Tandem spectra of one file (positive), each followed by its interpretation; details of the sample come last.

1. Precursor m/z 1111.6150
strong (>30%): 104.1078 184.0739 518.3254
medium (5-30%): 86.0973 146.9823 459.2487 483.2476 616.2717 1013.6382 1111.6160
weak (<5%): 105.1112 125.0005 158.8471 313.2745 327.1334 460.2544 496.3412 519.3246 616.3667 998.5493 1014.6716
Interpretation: By mass alone: 104.1078 C5H14NO+, 86.0973 C5H12N+. Often a marker: 104.1078 (choline); isomers are possible. RT = 3.8 min

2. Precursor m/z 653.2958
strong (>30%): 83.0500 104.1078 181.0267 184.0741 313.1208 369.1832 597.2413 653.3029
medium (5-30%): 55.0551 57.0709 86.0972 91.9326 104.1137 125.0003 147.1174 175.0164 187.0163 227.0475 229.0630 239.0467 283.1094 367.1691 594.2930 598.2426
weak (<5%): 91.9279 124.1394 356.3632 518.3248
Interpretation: By mass alone: 147.1174 C11H15+, 104.1078 C5H14NO+, 86.0972 C5H12N+, 57.0709 C4H9+, 55.0551 C4H7+. Often a marker: 104.1078 (choline); isomers are possible. RT = 3.8 min

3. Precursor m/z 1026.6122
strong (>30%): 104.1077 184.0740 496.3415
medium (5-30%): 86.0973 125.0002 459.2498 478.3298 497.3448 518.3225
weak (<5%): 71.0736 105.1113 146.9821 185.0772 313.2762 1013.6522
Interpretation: By mass alone: 104.1077 C5H14NO+, 86.0973 C5H12N+. Often a marker: 104.1077 (choline); isomers are possible. RT = 3.9 min

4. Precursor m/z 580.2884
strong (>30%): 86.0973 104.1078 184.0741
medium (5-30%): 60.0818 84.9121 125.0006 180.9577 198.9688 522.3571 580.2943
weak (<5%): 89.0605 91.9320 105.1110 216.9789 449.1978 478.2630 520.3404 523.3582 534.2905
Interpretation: By mass alone: 104.1078 C5H14NO+, 86.0973 C5H12N+, 60.0818 C3H10N+. Often a marker: 104.1078 (choline); isomers are possible. RT = 3.9 min

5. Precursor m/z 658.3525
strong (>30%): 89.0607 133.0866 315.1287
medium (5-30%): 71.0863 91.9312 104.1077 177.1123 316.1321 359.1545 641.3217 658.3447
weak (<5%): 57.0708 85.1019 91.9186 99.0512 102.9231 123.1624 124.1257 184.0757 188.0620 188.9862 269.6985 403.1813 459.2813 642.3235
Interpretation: By mass alone: 104.1077 C5H14NO+, 89.0607 C4H9O2+, 71.0863 C5H11+. Often a marker: 89.0607 (polyethylene glycol unit); isomers are possible. RT = 3.9 min

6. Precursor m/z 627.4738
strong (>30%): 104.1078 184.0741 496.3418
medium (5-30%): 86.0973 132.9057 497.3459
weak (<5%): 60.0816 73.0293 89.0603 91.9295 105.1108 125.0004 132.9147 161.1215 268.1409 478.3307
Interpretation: Likely formula C31H64NO8P ([M+NH4]+, ion C31H68N2O8P+). Likely class: Glycerophospholipids. (p = 0.82). RT = 3.9 min.
Structure candidates for C31H64NO8P [M+NH4]+, most likely first: 0.07 CCCCCCCCCCCCCCCC(=O)OCC(COP(=O)([O-])OCC[N+](C)(C)C)OC(O)CCCCCC (in silico); 0.06 CCCCCCCCCCCCCCCC(=O)OCC(COP(=O)([O-])OCC[N+](C)(C)C)OCCCCCCCO (in silico); 0.87 other
Peak formulas, by exact mass: 496.3418: C24H51NO7P+; 125.0004: C2H6O4P+; 104.1078: C5H14NO+; 86.0973: C5H12N+; 73.0293: C3H5O2+; 60.0816: C3H10N+

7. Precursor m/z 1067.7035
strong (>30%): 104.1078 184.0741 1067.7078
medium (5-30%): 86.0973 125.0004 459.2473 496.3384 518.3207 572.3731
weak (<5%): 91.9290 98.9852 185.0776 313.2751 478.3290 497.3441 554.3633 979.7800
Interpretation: By mass alone: 104.1078 C5H14NO+, 86.0973 C5H12N+. Often a marker: 104.1078 (choline); isomers are possible. RT = 3.9 min

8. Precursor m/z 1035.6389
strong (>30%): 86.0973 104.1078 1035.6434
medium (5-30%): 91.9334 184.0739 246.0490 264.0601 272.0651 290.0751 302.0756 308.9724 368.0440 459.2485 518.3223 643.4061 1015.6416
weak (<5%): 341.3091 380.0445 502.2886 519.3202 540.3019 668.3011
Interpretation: By mass alone: 104.1078 C5H14NO+, 86.0973 C5H12N+. Often a marker: 104.1078 (choline); isomers are possible. RT = 3.9 min

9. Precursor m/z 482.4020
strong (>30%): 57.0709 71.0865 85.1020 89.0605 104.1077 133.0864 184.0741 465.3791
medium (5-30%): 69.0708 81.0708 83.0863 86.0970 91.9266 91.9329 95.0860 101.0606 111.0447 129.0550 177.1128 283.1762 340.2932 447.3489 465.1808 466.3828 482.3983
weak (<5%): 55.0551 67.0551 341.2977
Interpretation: Mass differences fit NH3 to 465.3791. By mass alone: 104.1077 C5H14NO+, 95.0860 C7H11+, 89.0605 C4H9O2+, 86.0970 C5H12N+, 85.1020 C6H13+, 83.0863 C6H11+, 81.0708 C6H9+, 71.0865 C5H11+, 69.0708 C5H9+, 57.0709 C4H9+. Often a marker: 104.1077 (choline), 89.0605 (polyethylene glycol unit); isomers are possible. RT = 3.9 min

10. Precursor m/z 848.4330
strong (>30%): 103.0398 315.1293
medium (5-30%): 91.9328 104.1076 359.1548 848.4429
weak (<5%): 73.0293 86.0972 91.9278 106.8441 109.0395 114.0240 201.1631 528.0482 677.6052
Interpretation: By mass alone: 104.1076 C5H14NO+, 103.0398 C4H7O3+. Often a marker: 104.1076 (choline); isomers are possible. RT = 3.9 min

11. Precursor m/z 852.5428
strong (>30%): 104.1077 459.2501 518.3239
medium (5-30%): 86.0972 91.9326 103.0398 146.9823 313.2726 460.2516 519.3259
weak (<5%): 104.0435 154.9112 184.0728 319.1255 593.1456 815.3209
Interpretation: By mass alone: 104.1077 C5H14NO+, 103.0398 C4H7O3+, 86.0972 C5H12N+. Often a marker: 104.1077 (choline); isomers are possible. RT = 3.9 min

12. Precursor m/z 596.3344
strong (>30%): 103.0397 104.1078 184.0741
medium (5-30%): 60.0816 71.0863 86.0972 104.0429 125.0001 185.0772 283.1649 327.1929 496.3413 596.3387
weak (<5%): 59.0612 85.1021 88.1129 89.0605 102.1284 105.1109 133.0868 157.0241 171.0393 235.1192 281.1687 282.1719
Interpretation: By mass alone: 104.1078 C5H14NO+, 103.0397 C4H7O3+, 86.0972 C5H12N+, 71.0863 C5H11+, 60.0816 C3H10N+. Often a marker: 104.1078 (choline); isomers are possible. RT = 3.9 min

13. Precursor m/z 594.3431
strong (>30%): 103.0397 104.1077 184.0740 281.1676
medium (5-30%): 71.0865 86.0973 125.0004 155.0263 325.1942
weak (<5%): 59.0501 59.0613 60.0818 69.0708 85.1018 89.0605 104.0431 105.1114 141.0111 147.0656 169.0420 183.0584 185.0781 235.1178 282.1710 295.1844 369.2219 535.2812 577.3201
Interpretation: By mass alone: 104.1077 C5H14NO+, 103.0397 C4H7O3+, 86.0973 C5H12N+, 71.0865 C5H11+. Often a marker: 104.1077 (choline); isomers are possible. RT = 4.0 min

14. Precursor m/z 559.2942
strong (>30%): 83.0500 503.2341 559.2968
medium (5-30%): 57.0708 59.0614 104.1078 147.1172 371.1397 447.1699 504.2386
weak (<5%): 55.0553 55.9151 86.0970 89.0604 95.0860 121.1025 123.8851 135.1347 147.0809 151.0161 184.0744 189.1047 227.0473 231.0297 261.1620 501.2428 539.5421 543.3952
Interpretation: Mass differences fit C4H8 to 503.2341. By mass alone: 104.1078 C5H14NO+, 59.0614 C2H7N2+, 57.0708 C4H9+. Often a marker: 104.1078 (choline); isomers are possible. RT = 4.0 min

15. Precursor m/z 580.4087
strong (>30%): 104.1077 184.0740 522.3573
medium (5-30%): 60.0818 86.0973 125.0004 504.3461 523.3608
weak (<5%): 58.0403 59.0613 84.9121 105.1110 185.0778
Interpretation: Best ion formula, uncertain: C28H59N3O7P+. Likely class: Glycerophospholipids. (p = 0.74). RT = 4.0 min.
Peak formulas, by exact mass: 522.3573: C26H53NO7P+ (C2H6N2 lost); 504.3461: C26H51NO6P+ (C2H8N2O lost); 125.0004: C2H6O4P+; 104.1077: C5H14NO+; 86.0973: C5H12N+; 60.0818: C3H10N+

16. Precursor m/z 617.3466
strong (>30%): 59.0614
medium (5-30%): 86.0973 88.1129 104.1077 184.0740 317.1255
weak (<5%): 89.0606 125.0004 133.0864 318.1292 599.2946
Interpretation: By mass alone: 104.1077 C5H14NO+, 88.1129 C5H14N+, 86.0973 C5H12N+, 59.0614 C2H7N2+. Often a marker: 104.1077 (choline); isomers are possible. RT = 4.0 min

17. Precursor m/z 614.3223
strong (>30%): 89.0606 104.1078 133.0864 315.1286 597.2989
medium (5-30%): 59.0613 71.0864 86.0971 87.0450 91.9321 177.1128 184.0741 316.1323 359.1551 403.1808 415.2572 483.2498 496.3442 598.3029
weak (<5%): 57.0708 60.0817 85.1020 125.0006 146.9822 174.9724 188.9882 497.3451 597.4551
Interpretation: Mass differences fit NH3 to 597.2989. By mass alone: 104.1078 C5H14NO+, 89.0606 C4H9O2+, 87.0450 C4H7O2+, 86.0971 C5H12N+, 71.0864 C5H11+, 59.0613 C2H7N2+. Often a marker: 104.1078 (choline), 89.0606 (polyethylene glycol unit); isomers are possible. RT = 4.0 min

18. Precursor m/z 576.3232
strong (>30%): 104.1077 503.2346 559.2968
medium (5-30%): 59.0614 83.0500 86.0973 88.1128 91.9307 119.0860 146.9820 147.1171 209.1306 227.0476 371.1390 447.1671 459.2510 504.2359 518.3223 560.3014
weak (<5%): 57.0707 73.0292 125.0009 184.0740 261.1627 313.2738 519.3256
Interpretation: Mass differences fit NH3 to 559.2968. By mass alone: 119.0860 C9H11+, 104.1077 C5H14NO+, 88.1128 C5H14N+, 86.0973 C5H12N+, 59.0614 C2H7N2+. Often a marker: 104.1077 (choline); isomers are possible. RT = 4.0 min

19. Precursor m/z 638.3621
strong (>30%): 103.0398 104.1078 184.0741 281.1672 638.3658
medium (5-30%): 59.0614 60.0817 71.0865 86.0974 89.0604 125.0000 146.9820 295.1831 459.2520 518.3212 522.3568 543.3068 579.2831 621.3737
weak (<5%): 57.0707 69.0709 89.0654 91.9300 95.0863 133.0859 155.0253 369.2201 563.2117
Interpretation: By mass alone: 104.1078 C5H14NO+, 103.0398 C4H7O3+, 89.0604 C4H9O2+, 86.0974 C5H12N+, 71.0865 C5H11+, 60.0817 C3H10N+, 59.0614 C2H7N2+. Often a marker: 104.1078 (choline), 89.0604 (polyethylene glycol unit); isomers are possible. RT = 4.0 min

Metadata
Source: Homo sapiens
Mass spectrometer: Q-Exactive
Study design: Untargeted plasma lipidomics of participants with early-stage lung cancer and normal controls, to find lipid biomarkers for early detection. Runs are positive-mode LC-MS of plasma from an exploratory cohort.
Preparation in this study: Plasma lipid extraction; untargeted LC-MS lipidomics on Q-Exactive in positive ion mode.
Clinical group: normal control
Material: plasma
Method: positive mode LC-MS, Q-Exactive
Study: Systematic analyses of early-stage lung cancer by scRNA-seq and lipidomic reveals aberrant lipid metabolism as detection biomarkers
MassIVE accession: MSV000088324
